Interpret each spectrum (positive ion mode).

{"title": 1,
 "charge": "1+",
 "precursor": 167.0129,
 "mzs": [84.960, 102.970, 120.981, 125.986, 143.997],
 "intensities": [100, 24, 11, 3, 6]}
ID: Likely inorganic or metal-containing ion. (p = 0.80). RT = 141 s

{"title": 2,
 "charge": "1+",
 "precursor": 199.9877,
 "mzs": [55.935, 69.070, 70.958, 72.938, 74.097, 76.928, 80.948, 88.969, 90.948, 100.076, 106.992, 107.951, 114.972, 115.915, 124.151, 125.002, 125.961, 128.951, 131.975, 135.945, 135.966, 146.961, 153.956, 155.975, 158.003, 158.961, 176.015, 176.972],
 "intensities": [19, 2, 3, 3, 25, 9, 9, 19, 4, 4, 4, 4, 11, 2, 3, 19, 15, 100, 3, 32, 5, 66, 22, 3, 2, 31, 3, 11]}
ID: Likely inorganic or metal-containing ion. (p = 0.80). RT = 143 s

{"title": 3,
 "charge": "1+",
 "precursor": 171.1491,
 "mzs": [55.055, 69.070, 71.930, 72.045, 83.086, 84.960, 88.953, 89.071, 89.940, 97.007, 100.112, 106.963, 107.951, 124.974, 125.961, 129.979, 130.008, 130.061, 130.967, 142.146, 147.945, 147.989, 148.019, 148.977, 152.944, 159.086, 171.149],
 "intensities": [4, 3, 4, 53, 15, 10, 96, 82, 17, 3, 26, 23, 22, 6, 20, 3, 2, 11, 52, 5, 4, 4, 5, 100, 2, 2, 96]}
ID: Ion C9H19N2O+, likely [M+H]+ of C9H18N2O; structure open. Some main peaks are unassigned, so the spectrum may be mixed. RT = 145 s

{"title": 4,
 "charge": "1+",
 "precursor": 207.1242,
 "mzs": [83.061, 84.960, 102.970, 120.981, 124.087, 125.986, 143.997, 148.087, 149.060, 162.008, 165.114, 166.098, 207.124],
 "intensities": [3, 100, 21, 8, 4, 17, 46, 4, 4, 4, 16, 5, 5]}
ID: Ion formula probably C10H15N4O+. The call may need more than this one scan. Some main peaks are unassigned, so the spectrum may be mixed. RT = 146 s

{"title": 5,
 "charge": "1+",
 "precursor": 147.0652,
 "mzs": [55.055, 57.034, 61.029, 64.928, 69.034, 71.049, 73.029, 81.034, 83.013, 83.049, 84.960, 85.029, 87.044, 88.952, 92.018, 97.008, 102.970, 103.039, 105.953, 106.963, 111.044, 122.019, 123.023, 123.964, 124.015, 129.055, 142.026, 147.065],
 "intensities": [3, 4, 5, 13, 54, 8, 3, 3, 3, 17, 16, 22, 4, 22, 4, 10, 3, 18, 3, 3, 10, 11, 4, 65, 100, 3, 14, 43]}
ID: Composition C6H11O4+; not identified further. Some main peaks are unassigned, so the spectrum may be mixed. RT = 148 s

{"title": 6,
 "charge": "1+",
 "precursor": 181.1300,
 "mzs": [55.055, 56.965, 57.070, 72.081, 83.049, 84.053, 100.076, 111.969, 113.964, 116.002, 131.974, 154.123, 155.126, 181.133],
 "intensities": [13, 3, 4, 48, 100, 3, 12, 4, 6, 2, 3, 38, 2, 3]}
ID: Low-mass fragments fit 100.076 C5H10NO+, 72.081 C4H10N+, 55.055 C4H7+. RT = 150 s

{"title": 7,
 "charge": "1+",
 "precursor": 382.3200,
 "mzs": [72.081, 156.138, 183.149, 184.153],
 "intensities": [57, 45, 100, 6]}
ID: Low-mass fragments fit 156.138 C9H18NO+, 72.081 C4H10N+. RT = 151 s

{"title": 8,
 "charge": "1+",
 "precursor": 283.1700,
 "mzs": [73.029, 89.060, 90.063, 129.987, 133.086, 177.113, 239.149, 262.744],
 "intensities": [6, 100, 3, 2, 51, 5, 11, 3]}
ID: Low-mass fragments fit 133.086 C6H13O3+, 89.060 C4H9O2+, 73.029 C3H5O2+. Commonly read as 133.086 (polyethylene glycol unit), 89.060 (polyethylene glycol unit), though other structures fit. RT = 152 s

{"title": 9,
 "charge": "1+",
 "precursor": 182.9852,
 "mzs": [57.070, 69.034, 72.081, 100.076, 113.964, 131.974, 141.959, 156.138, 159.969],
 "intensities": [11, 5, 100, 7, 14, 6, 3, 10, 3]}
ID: Likely iron adduct ion: FeC5H7N2O2+. This scan alone may not settle the call. (p = 0.80). RT = 154 s

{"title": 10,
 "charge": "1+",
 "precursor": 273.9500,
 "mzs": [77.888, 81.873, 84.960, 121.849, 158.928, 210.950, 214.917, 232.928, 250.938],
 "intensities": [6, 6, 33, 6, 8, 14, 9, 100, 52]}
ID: Likely inorganic or metal-containing ion. (p = 0.80). RT = 154 s

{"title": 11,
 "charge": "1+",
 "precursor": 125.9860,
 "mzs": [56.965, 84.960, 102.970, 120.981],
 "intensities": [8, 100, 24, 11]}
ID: Likely calcium adduct ion: CaC3H4NO2+. (p = 0.65). RT = 156 s

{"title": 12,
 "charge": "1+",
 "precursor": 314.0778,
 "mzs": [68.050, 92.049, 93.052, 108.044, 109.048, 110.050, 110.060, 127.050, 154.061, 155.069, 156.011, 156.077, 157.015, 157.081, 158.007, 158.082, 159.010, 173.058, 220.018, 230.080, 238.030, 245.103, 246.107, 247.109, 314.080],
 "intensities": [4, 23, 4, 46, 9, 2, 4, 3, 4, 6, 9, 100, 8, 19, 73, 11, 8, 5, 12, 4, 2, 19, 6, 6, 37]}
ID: Low-mass fragments fit 156.077 C6H10N3O2+, 108.044 C6H6NO+, 92.049 C6H6N+. RT = 157 s

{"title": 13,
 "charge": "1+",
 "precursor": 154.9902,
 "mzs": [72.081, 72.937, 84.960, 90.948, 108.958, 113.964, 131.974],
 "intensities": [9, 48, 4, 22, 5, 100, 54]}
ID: Likely inorganic or metal-containing ion. (p = 0.80). RT = 158 s

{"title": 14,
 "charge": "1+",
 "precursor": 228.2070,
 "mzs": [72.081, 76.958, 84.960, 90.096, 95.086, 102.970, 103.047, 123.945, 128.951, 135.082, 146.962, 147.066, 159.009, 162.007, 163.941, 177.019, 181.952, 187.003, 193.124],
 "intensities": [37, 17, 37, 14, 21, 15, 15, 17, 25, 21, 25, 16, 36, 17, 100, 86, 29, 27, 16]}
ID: Composition C12H26N3O+; not identified further. This scan alone may not settle the call. Some main peaks are unassigned, so the spectrum may be mixed. RT = 161 s

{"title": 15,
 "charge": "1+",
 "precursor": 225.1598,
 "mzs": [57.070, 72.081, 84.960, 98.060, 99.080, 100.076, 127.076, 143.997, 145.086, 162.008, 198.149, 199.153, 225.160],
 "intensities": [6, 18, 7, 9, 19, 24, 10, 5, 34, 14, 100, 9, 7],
 "ion": ["C4H9+", "C4H10N+", "", "C5H8NO+", "C6H11O+", "C5H10NO+", "C7H11O2+ (loss of C5H10N2)", "", "", "", "C11H20NO2+ (loss of HCN)", "", "C12H21N2O2+ precursor"]}
ID: Ion formula probably C12H21N2O2+. (p = 0.53). RT = 162 s

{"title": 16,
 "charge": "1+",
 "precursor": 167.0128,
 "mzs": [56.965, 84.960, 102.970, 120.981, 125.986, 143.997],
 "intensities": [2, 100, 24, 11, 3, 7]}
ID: Likely inorganic or metal-containing ion. (p = 0.80). RT = 162 s

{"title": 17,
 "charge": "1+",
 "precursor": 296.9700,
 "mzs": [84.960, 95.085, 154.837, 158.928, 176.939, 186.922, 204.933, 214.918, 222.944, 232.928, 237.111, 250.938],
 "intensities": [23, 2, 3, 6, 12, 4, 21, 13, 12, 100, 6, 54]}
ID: Likely inorganic or metal-containing ion. (p = 0.80). RT = 163 s

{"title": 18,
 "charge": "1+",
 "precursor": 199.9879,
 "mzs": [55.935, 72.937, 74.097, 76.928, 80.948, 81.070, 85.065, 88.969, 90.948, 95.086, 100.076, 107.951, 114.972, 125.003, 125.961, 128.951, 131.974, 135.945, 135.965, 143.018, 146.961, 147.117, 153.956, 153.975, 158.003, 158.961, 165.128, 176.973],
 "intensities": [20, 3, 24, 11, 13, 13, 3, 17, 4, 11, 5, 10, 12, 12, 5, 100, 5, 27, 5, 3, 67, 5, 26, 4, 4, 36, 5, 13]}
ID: Likely inorganic or metal-containing ion. (p = 0.80). RT = 164 s

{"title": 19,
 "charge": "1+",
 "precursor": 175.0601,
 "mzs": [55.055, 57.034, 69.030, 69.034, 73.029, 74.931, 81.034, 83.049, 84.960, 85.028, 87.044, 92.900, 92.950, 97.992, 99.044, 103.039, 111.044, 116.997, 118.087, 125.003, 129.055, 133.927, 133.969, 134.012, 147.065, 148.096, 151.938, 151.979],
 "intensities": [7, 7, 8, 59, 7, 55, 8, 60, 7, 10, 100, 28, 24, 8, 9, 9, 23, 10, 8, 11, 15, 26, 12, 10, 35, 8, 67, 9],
 "ion": ["C4H7+", "C3H5O+", "", "C4H5O+", "C3H5O2+", "", "C5H5O+ (loss of C2H6O4)", "C5H7O+ (loss of C2H4O4)", "", "C4H5O2+ (loss of C3H6O3)", "C4H7O2+ (loss of C3H4O3)", "", "", "", "C5H7O2+ (loss of C2H4O3)", "C4H7O3+ (loss of C3H4O2)", "C6H7O2+ (loss of CH2O2 + H2O)", "", "", "", "C6H9O3+ (loss of CH2O2)", "", "", "", "C6H11O4+ (loss of CO)", "", "", ""]}
ID: Composition C7H11O5+; not identified further. This scan alone may not settle the call. (p = 0.97). RT = 166 s.
Chance of each structure: O=COC1COC2C(O)COC12 as [M+H]+ (0.26); O=COC(CO)C1OCC(O)C1O as [M+H-H2O]+ (0.06); [2-(3,4-dihydroxyoxolan-2-yl)-2-hydroxyethyl] formate, O=COCC(O)C1OCC(O)C1O as [M+H-H2O]+ (0.03); not listed (0.65)

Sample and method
Source given for the study: environmental samples
Mass spectrometer: Q Exactive
Preparation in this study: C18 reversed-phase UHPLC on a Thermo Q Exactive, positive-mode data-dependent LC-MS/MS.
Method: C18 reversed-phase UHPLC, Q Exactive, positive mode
Title: EMP 500 Metabolomics
MassIVE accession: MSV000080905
